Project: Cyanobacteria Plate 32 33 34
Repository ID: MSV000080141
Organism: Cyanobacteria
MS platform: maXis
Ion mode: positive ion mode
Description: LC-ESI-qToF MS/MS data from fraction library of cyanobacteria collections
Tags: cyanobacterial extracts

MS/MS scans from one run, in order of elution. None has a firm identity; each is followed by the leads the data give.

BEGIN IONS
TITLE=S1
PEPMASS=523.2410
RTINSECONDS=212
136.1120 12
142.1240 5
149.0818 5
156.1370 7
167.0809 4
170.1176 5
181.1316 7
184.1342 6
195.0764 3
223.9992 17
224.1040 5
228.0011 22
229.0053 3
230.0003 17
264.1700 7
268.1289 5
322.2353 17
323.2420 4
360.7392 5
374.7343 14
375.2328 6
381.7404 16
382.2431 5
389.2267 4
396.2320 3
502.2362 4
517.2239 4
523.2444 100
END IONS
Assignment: Small ions: 136.1120 C9H14N+. No formula scored well. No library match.

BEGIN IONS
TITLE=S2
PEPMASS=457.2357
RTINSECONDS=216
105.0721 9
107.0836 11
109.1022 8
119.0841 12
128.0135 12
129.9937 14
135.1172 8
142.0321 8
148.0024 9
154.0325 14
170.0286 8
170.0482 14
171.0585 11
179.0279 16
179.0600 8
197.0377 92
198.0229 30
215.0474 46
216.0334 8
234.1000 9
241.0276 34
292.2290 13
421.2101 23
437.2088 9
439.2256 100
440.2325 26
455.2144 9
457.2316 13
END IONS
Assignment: Mass differences fit H2O to 439.2256. Small ions: 135.1172 C10H15+. Formula candidates: C20H38N2NaO6S+ (100% of fragment height). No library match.

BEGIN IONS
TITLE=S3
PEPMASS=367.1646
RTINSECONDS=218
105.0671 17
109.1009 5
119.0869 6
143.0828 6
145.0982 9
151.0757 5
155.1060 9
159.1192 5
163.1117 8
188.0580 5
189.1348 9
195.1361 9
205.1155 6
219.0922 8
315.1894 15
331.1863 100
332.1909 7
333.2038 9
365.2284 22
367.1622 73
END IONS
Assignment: Tentative composition C18H29ClNaO4+. Estimated probability 0.64.
Peaks:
109.1009 C8H13+
151.0757 C9H11O2+
155.1060 C9H15O2+
163.1117 C11H15O+
195.1361 C10H20NaO2+ (C8H9ClO2 lost)
331.1863 C18H28NaO4+ (HCl lost)
367.1622 C18H29ClNaO4+ (precursor)

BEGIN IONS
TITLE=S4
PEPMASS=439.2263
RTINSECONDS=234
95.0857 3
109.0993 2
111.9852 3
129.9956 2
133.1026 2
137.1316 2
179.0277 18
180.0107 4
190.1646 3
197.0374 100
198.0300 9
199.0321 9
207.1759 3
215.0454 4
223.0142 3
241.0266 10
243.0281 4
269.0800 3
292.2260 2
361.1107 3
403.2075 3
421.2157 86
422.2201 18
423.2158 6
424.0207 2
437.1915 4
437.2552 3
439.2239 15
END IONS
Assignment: Mass differences fit H2O to 421.2157. Formula candidates: C22H35N2O5S+ (69% of fragment height). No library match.

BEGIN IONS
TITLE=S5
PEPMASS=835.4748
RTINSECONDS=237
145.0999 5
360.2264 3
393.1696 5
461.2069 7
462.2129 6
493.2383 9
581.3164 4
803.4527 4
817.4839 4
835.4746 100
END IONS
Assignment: Ion C43H68N6NaO7S+, likely [M+Na]+ of C43H68N6O7S; structure open. This ion alone may not settle the call. Estimated probability 0.75.
Peaks:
803.4527 C42H64N6NaO6S+ (CH4O lost)
835.4746 C43H68N6NaO7S+ (precursor)

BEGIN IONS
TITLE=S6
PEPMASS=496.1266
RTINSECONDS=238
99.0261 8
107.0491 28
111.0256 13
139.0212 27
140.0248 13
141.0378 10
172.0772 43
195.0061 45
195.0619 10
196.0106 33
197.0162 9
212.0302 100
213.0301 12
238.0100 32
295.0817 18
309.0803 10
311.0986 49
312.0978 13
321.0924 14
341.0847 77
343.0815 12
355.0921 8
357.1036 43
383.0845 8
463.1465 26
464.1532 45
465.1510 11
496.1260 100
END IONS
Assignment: No formula scored well. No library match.

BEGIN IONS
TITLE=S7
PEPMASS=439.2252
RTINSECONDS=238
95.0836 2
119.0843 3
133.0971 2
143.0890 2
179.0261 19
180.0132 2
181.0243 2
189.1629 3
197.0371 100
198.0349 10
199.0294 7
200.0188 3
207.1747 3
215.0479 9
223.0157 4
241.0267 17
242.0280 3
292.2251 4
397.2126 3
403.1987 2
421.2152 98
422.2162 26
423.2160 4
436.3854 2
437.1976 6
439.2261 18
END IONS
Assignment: Mass differences fit H2O to 421.2152. Formula candidates: C22H35N2O5S+ (77% of fragment height). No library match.

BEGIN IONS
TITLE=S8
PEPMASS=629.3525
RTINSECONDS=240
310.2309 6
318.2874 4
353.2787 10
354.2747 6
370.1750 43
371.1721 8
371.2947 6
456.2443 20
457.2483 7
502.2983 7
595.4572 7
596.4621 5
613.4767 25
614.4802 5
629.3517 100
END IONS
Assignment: Tentative composition C33H49N4O8+. This scan alone may not settle the call. Estimated probability 0.55.
Peaks:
310.2309 C22H30O+•
353.2787 C20H37N2O3+
354.2747 C19H36N3O3+
370.1750 C20H24N3O4+
371.2947 C25H39O2+
456.2443 C22H36N2O8+•
629.3517 C33H49N4O8+ (precursor)

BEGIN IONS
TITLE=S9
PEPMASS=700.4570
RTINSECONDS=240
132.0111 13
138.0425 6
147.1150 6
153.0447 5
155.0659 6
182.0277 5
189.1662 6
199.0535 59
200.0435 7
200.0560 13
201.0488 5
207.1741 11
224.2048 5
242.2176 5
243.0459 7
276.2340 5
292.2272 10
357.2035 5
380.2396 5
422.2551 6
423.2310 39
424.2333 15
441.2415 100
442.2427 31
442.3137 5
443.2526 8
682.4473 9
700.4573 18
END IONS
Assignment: Formula candidates: C36H66N3O8S+ (97% of fragment height). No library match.

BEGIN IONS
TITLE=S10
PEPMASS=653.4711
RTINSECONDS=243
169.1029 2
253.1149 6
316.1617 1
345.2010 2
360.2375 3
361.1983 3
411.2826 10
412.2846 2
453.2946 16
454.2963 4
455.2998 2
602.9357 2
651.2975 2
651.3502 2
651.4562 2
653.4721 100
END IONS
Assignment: Ion C34H66N2NaO8+, likely [M+Na]+ of C34H66N2O8; structure open. This ion alone may not settle the call. Estimated probability 0.81.
Peaks:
253.1149 C10H18N2NaO4+
361.1983 C16H29N2O7+
453.2946 C22H42N2NaO6+
653.4721 C34H66N2NaO8+ (precursor)

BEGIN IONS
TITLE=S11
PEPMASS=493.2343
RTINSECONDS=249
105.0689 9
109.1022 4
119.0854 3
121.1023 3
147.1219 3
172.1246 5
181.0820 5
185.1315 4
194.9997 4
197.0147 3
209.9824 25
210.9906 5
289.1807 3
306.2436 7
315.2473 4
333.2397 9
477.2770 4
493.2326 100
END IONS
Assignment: Small ions: 119.0854 C9H11+, 109.1022 C8H13+. No formula scored well. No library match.

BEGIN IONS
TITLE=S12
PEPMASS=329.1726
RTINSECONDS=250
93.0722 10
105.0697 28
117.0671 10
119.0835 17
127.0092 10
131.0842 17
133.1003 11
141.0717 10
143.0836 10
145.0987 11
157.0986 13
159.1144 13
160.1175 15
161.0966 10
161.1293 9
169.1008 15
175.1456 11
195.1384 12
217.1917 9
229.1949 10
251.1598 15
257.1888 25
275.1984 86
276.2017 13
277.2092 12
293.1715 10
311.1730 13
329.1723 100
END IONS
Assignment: Tentative composition C18H26NaO4+. Estimated probability 0.82.
Peaks:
105.0697 C8H9+
133.1003 C10H13+ (C8H13NaO4 lost)
161.0966 C11H13O+ (C7H13NaO3 lost)
169.1008 C13H13+ (C5H13NaO4 lost)
195.1384 C12H19O2+ (C6H7NaO2 lost)
329.1723 C18H26NaO4+ (precursor)

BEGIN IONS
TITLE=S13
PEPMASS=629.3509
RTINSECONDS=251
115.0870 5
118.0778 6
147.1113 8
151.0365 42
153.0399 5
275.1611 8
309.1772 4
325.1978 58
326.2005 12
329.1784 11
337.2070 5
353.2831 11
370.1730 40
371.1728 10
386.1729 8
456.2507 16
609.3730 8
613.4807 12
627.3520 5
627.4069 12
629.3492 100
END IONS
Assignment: Tentative composition C33H49N4O8+. This scan alone may not settle the call. Estimated probability 0.74.
Peaks:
115.0870 C5H11N2O+
118.0778 C9H10+•
151.0365 C6H5N3O2+•
275.1611 C12H23N2O5+
309.1772 C11H25N4O6+
325.1978 C13H29N2O7+
337.2070 C13H29N4O6+
353.2831 C25H37O+
370.1730 C17H26N2O7+•
386.1729 C20H24N3O5+
629.3492 C33H49N4O8+ (precursor)

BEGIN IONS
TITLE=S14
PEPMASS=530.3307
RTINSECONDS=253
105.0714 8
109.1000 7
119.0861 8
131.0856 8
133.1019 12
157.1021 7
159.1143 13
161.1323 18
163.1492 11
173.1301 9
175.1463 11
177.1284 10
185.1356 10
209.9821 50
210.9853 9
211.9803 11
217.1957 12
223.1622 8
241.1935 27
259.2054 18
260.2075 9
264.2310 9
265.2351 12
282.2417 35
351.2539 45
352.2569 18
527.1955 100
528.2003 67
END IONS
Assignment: Ion formula C27H48NO9+; adduct and structure open. This scan alone may not settle the call.

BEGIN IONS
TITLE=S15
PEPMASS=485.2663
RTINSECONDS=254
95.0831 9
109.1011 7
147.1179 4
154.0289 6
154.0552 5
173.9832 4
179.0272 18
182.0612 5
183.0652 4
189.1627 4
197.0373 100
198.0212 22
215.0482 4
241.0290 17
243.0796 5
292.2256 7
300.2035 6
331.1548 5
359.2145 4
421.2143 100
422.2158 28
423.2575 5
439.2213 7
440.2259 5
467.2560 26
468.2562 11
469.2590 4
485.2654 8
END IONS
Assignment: Mass differences fit H2O to 467.2560. Small ions: 109.1011 C8H13+. No formula scored well. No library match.

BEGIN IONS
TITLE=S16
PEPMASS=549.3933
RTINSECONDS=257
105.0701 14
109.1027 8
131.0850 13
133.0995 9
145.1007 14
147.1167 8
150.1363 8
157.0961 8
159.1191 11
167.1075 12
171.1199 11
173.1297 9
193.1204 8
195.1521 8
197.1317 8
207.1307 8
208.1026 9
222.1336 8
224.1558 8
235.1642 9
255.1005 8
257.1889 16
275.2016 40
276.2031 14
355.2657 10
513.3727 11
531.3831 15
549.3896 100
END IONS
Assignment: The ion at 275.2016 would be the monomer if this is a proton-bound dimer. Mass differences fit H2O to 531.3831, 2 H2O to 513.3727. Formula candidates: C28H57N2O6S+ (87% of fragment height). If right, neutral C28H56N2O6S, [M+H]+. If C28H57N2O6S+: assigned ions: 531.3831 C28H55N2O5S+, 513.3727 C28H53N2O4S+, 355.2657 C21H39O2S+, 275.2016 C18H27O2+, 257.1889 C18H25O+, 235.1642 C10H23N2O4+, 222.1336 C9H20NO5+, 197.1317 C15H17+, 171.1199 C10H19S+, 167.1075 C10H15O2+, 159.1191 C9H19S+, 157.0961 C7H13N2O2+, 147.1167 C11H15+, 145.1007 C11H13+, 131.0850 C10H11+, 105.0701 C8H9+. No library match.

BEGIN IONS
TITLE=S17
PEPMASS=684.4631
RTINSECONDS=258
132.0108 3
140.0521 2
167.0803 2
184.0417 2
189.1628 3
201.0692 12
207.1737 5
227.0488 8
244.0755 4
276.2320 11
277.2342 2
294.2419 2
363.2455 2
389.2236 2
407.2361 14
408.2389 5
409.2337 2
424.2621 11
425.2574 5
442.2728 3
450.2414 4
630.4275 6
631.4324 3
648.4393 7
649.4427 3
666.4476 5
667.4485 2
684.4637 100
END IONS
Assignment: Mass differences fit 2 H2O to 648.4393, 3 H2O to 630.4275. No formula scored well. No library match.

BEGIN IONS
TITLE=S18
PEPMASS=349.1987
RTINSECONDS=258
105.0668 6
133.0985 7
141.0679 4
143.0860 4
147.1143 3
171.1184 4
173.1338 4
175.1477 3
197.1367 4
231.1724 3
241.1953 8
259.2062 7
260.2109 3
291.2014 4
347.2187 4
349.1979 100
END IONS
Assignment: Tentative composition C18H30NaO5+. This ion alone may not settle the call. Estimated probability 0.58.
Peaks:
143.0860 C11H11+
175.1477 C13H19+ (C5H11NaO5 lost)
231.1724 C14H24NaO+ (C4H6O4 lost)
349.1979 C18H30NaO5+ (precursor)

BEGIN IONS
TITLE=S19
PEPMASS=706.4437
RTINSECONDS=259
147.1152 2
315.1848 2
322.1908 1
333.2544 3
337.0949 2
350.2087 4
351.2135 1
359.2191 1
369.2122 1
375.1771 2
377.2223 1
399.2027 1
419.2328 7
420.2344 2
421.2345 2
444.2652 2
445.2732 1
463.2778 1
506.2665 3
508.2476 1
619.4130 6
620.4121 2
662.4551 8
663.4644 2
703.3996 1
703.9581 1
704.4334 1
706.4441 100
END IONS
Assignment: Mass differences fit CO2 to 662.4551. Formula candidates: C37H66NNaO8P+ (96% of fragment height). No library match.
